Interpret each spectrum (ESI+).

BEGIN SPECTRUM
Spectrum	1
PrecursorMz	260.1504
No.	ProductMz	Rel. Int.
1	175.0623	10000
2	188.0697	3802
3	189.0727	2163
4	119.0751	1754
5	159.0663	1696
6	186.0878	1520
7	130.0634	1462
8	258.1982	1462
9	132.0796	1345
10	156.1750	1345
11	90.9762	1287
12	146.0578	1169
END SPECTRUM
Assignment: By mass alone: 156.1750 C10H22N+. No confident formula. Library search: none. RT 10.4 min.

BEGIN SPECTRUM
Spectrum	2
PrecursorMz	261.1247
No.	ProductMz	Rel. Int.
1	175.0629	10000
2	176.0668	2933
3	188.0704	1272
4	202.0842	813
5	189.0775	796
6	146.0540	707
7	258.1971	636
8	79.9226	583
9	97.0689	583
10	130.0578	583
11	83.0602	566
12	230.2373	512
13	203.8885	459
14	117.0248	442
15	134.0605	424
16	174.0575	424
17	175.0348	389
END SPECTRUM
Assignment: By mass alone: 83.0602 C4H7N2+. Formula candidates: C14H17N2O3+ (40% of fragment height). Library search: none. RT 8.5 min.

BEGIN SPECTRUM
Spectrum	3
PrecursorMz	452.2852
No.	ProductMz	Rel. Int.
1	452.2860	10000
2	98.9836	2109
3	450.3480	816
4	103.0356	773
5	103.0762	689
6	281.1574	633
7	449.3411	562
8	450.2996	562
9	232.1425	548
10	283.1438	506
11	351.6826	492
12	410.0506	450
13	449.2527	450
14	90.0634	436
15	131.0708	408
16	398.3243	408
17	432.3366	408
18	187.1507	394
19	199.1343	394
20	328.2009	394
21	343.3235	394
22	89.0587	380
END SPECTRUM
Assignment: By mass alone: 131.0708 C6H11O3+, 89.0587 C4H9O2+. Possible markers: 89.0587 (polyethylene glycol unit). No confident formula. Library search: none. RT 7.4 min.

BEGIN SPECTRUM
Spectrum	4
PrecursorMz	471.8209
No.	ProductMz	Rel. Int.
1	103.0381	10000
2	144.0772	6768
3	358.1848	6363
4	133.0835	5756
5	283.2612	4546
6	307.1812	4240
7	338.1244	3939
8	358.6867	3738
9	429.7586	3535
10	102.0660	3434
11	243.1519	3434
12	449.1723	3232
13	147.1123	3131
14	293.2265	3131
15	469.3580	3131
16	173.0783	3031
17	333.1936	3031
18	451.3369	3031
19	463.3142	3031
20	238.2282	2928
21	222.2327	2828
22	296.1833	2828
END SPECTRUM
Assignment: By mass alone: 147.1123 C6H15N2O2+, 103.0381 C4H7O3+. No confident formula. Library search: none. RT 7.4 min.

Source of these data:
Source: Homo sapiens
MS platform: maXis impact HD
Extract: 90% ethanol-water
Material: stool (fecal swab)
Method: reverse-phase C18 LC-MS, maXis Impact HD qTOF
Study: American Gut Phase 1 - Metabolomics
